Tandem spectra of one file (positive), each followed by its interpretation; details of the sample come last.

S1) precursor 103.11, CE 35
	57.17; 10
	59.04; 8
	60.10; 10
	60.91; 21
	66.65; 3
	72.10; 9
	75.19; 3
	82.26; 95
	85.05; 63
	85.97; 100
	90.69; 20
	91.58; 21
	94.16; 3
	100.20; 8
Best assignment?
Best ion formula, uncertain: C6H15O+. The call may need more than this one scan. Eluted at 0.1 min.

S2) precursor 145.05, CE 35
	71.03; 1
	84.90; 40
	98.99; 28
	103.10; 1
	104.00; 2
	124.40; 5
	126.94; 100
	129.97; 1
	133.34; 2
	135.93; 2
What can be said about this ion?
Best ion formula, uncertain: C6H9O4+. The call may need more than this one scan. Eluted at 0.6 min.

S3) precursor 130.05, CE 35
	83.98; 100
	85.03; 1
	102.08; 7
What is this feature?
Best ion formula, uncertain: C5H8NO3+. The call may need more than this one scan. Eluted at 0.9 min.

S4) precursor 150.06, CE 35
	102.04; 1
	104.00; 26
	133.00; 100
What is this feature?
Best ion formula, uncertain: C5H12NO2S+. The call may need more than this one scan. Eluted at 1.3 min.

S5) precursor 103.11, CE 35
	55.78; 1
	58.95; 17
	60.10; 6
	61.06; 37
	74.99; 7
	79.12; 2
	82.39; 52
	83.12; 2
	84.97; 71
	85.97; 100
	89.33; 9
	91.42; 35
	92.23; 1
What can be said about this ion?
Best ion formula, uncertain: C6H15O+. The call may need more than this one scan. Eluted at 1.9 min.

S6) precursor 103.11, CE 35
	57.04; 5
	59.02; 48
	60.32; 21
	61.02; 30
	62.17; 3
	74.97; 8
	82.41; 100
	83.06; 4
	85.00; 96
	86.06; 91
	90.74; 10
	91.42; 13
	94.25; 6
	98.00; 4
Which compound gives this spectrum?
Best ion formula, uncertain: C6H15O+. The call may need more than this one scan. Eluted at 2.6 min.

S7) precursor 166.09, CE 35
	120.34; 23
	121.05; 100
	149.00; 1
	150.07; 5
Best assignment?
Best ion formula, uncertain: C9H12NO2+. The call may need more than this one scan. Eluted at 2.7 min.

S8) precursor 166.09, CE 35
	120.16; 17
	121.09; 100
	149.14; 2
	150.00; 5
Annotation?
Best ion formula, uncertain: C9H12NO2+. The call may need more than this one scan. Eluted at 3.1 min.

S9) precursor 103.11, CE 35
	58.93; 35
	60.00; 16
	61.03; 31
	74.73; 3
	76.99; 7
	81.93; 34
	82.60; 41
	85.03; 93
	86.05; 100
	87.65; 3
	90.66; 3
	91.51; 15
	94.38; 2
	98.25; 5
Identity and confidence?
Best ion formula, uncertain: C6H15O+. The call may need more than this one scan. Eluted at 3.1 min.

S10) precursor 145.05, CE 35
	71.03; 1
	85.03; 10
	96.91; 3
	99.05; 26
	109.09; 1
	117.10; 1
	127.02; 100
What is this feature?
Best ion formula, uncertain: C6H9O4+. The call may need more than this one scan. Eluted at 3.5 min.

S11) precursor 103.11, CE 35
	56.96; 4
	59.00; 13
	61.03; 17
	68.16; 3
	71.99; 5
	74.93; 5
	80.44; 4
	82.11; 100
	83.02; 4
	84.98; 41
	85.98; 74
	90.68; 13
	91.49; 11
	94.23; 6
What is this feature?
Best ion formula, uncertain: C6H15O+. The call may need more than this one scan. Eluted at 4.1 min.

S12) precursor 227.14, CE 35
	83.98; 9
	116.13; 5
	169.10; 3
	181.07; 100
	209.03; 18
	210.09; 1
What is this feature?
Best ion formula, uncertain: C11H19N2O3+. The call may need more than this one scan. Eluted at 4.4 min.

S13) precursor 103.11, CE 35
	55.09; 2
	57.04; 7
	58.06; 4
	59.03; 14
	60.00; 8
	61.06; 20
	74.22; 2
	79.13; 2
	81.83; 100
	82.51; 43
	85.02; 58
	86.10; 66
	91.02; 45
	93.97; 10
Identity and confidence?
Best ion formula, uncertain: C6H15O+. The call may need more than this one scan. Eluted at 4.6 min.

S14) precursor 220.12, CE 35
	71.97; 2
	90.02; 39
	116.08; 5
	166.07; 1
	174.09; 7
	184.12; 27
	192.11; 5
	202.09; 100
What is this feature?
Best ion formula, uncertain: C9H18NO5+. The call may need more than this one scan. Eluted at 4.8 min.

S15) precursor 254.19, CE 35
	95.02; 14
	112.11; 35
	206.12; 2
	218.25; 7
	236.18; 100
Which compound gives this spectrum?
Best ion formula, uncertain: C13H24N3O2+. The call may need more than this one scan. Eluted at 5.4 min.

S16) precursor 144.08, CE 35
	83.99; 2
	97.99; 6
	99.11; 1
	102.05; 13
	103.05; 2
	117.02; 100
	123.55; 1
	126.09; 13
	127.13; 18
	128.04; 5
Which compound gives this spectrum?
Best ion formula, uncertain: C10H10N+. The call may need more than this one scan. Eluted at 5.5 min.

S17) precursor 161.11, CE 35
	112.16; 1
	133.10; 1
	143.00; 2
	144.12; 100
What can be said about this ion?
Best ion formula, uncertain: C10H13N2+. The call may need more than this one scan. Eluted at 5.6 min.

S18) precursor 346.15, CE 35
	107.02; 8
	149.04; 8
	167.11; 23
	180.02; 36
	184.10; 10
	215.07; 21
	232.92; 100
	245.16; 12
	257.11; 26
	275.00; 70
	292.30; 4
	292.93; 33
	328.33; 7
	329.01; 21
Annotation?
Best ion formula, uncertain: C15H24NO8+. The call may need more than this one scan. Eluted at 5.8 min.

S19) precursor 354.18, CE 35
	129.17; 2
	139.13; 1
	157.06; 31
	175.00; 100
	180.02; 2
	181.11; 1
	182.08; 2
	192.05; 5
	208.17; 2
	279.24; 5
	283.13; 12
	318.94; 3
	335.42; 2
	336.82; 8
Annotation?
Best ion formula, uncertain: C14H28NO9+. The call may need more than this one scan. Eluted at 6.3 min.

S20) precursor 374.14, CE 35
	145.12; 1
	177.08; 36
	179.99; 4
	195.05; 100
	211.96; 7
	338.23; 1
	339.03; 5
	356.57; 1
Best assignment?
Best ion formula, uncertain: C16H24NO9+. The call may need more than this one scan. Eluted at 6.3 min.
Possible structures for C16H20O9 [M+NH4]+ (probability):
  O=C(O)CC(=O)OCC1OC(OCc2ccccc2)C(O)C(O)C1O: 31%
  not listed: 69%

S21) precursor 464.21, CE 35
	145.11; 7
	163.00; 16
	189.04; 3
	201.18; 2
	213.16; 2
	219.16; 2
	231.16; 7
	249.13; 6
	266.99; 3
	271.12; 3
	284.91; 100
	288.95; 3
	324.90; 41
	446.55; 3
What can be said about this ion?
Best ion formula, uncertain: C20H34NO11+. The call may need more than this one scan. Eluted at 6.4 min.

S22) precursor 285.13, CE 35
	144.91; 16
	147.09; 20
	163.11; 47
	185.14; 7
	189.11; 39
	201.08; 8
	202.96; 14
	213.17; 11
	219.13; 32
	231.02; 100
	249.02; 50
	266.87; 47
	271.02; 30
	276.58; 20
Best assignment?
Best ion formula, uncertain: C14H21O6+. The call may need more than this one scan. Eluted at 6.4 min.

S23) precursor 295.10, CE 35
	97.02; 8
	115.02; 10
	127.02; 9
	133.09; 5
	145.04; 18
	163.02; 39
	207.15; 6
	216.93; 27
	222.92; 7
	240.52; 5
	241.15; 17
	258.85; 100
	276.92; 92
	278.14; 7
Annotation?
Best ion formula, uncertain: C11H19O9+. The call may need more than this one scan. Eluted at 6.4 min.

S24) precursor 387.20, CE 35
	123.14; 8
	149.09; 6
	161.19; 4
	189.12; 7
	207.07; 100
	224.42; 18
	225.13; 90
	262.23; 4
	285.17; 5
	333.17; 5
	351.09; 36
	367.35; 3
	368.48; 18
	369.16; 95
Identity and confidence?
Best ion formula, uncertain: C19H31O8+. The call may need more than this one scan. Eluted at 6.5 min.
Possible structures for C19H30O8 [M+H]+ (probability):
  CC(=O)C=CC12OC1(C)CC(OC1OC(CO)C(O)C(O)C1O)CC2(C)C: 12%
  CC(=O)C=CC12OC(CC1(C)C)CC2(C)OC1OC(CO)C(O)C(O)C1O: 3%
  not listed: 85%

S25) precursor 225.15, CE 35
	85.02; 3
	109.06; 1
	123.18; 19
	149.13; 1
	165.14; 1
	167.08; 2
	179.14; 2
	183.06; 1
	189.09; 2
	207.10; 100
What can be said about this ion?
Best ion formula, uncertain: C13H21O3+. The call may need more than this one scan. Eluted at 6.5 min.

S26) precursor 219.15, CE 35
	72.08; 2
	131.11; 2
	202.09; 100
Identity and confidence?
Best ion formula, uncertain: C13H19N2O+. The call may need more than this one scan. Eluted at 6.5 min.

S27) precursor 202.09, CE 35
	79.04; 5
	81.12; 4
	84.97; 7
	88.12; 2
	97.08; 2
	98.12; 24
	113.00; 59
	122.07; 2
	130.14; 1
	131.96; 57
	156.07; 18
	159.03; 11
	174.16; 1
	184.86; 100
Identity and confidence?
Best ion formula, uncertain: C9H16NO2S+. The call may need more than this one scan. Eluted at 6.7 min.

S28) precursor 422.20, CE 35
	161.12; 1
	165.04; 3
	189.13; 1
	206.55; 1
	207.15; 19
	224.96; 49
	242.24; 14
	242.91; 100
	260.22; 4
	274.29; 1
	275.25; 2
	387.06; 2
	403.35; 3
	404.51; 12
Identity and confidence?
Best ion formula, uncertain: C18H32NO10+. The call may need more than this one scan. Eluted at 6.8 min.

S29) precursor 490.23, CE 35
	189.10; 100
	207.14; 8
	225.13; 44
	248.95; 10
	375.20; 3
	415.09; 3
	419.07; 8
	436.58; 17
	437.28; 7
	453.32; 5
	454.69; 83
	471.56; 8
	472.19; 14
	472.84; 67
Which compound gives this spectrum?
Best ion formula, uncertain: C22H36NO11+. The call may need more than this one scan. Eluted at 7.0 min.
